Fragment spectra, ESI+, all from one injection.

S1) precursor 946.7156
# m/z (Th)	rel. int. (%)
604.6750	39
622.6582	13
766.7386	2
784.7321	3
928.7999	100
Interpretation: The ion is C52H100NO13+. A better scan would help confirm this. Some main peaks are unassigned, so the spectrum may be mixed. Observed at 1387 s.

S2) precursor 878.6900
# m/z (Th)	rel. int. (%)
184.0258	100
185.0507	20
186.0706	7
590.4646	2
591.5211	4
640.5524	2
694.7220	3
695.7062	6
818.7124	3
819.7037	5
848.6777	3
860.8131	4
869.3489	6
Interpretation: Best ion formula, uncertain: C52H95NO7P+. The selected precursor is its M+2 isotope peak. Observed at 1390 s.

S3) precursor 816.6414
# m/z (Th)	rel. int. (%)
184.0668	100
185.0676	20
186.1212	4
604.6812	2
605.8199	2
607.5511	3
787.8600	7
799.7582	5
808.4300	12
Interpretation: Best ion formula, uncertain: C46H91NO8P+. A better scan would help confirm this. Some main peaks are unassigned, so the spectrum may be mixed. Observed at 1398 s.

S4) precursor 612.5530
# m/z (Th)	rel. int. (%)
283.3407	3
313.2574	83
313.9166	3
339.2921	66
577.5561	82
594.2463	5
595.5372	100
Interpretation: The ion is C37H74NO5+. A better scan would help confirm this. Some main peaks are unassigned, so the spectrum may be mixed. Observed at 1400 s.

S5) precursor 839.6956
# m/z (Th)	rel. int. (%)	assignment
184.0748	100	C12H10NO+
778.7554	7
779.7221	47
780.6879	28
809.8965	3
821.7809	27
Interpretation: Tentatively the lipid SM 44:3;O2 (C49H95N2O6P, [M+H]+). A better scan would help confirm this. (p = 0.69). Observed at 1403 s.

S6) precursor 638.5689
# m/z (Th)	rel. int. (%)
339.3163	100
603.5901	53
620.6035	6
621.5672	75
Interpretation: Best ion formula, uncertain: C39H76NO5+. A better scan would help confirm this. Observed at 1404 s.

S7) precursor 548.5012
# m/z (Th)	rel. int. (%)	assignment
107.0487	100	C7H7O+
107.9750	3
119.9193	3
121.0641	3
149.0594	61	C9H9O2+
163.1115	16	C11H15O+
167.0699	6	C9H11O3+
177.1837	3
194.9965	2
205.1222	4	C13H17O2+
219.1721	4
417.3116	4
Interpretation: Likely Irganox 1076, CCCCCCCCCCCCCCCCCCOC(=O)CCc1cc(C(C)(C)C)c(O)c(C(C)(C)C)c1 or a close isomer (C35H62O3, [M+NH4]+). (p = 0.81). Observed at 1407 s.
Ranked candidates for C35H62O3 [M+NH4]+: Irganox 1076, CCCCCCCCCCCCCCCCCCOC(=O)CCc1cc(C(C)(C)C)c(O)c(C(C)(C)C)c1 0.81; none of these 0.19

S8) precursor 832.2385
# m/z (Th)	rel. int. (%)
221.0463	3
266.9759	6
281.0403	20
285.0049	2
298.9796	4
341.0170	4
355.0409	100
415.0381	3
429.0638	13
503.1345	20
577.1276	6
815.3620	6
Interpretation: Likely siloxane background ion. A better scan would help confirm this. (p = 0.93). Observed at 1419 s.

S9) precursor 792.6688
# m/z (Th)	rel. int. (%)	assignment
184.0729	10	C9H12O4+•
185.0765	3
186.0773	2
250.2524	12	C17H32N+
262.2521	100	C18H32N+
264.2675	17	C18H34N+
280.2625	11	C18H34NO+
368.3875	2
612.6069	2
614.6216	5	C42H80NO+
630.6172	3
667.6182	2
Interpretation: Tentatively the lipid HexCer 42:2;O2 (C48H91NO8, [M+H-H2O]+). (p = 0.61). Observed at 1423 s.

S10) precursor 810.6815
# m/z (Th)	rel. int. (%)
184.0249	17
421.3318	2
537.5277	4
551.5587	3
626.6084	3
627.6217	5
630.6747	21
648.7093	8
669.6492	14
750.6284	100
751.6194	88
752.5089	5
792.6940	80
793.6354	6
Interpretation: Best ion formula, uncertain: C48H92NO8+. A better scan would help confirm this. Observed at 1424 s.

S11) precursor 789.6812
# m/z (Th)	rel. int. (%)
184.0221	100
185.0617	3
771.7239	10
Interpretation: Best ion formula, uncertain: C45H94N2O6P+. A better scan would help confirm this. Some main peaks are unassigned, so the spectrum may be mixed. Observed at 1426 s.

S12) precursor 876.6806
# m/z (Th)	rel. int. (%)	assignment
184.0311	100
526.3543	23
590.5155	5
795.7833	2
816.8068	6
817.6468	4	C50H90O6P+ loss of C2H5NO
825.7501	2
Interpretation: Likely the lipid PC O-44:6 (C52H94NO7P, [M+H]+). A better scan would help confirm this. (p = 0.75). Observed at 1427 s.

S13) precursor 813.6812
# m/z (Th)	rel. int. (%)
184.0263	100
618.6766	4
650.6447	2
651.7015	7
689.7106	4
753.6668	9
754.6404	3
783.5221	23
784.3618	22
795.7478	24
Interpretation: Best ion formula, uncertain: C47H94N2O6P+. A better scan would help confirm this. Observed at 1431 s.

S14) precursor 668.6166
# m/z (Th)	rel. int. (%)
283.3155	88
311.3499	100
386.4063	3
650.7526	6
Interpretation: The ion is C41H82NO5+. A better scan would help confirm this. Some main peaks are unassigned, so the spectrum may be mixed. Observed at 1431 s.

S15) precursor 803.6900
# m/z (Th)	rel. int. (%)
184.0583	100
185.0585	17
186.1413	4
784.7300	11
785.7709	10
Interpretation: Best ion formula, uncertain: C46H94N2O6P+. The selected precursor is its M+2 isotope peak. Observed at 1434 s.

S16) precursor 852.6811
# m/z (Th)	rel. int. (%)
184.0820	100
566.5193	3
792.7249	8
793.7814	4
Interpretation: Best ion formula, uncertain: C50H95NO7P+. A better scan would help confirm this. Observed at 1438 s.

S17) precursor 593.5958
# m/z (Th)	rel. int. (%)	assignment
309.3257	23	C20H41N2+
310.3096	100	C20H40NO+
327.3360	33	C20H43N2O+
Interpretation: Likely CCCCCCCCCCCCCCCCCC(=O)NCCNC(=O)CCCCCCCCCCCCCCCCC or a close isomer (C38H76N2O2, [M+H]+). (p = 0.75). Observed at 1439 s.
Ranked candidates for C38H76N2O2 [M+H]+: CCCCCCCCCCCCCCCCCC(=O)NCCNC(=O)CCCCCCCCCCCCCCCCC 0.75; none of these 0.25

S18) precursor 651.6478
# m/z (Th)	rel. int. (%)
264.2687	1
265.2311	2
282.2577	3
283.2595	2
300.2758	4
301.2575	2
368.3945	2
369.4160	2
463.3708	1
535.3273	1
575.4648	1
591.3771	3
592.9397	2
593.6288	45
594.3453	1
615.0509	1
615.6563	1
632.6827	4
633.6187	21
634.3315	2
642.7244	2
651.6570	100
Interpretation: Likely inorganic or metal-containing ion. A better scan would help confirm this. (p = 0.78). Observed at 1440 s.

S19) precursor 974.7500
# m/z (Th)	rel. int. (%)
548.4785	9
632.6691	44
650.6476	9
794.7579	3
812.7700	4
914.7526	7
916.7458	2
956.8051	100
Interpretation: Best ion formula, uncertain: C54H104NO13+. A better scan would help confirm this. Some main peaks are unassigned, so the spectrum may be mixed. Observed at 1442 s.

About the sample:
Sample origin: Homo sapiens
Instrument: LTQ Velos ETD
Method: LC-MS/MS lipidomics, positive mode
Material: blood plasma
Data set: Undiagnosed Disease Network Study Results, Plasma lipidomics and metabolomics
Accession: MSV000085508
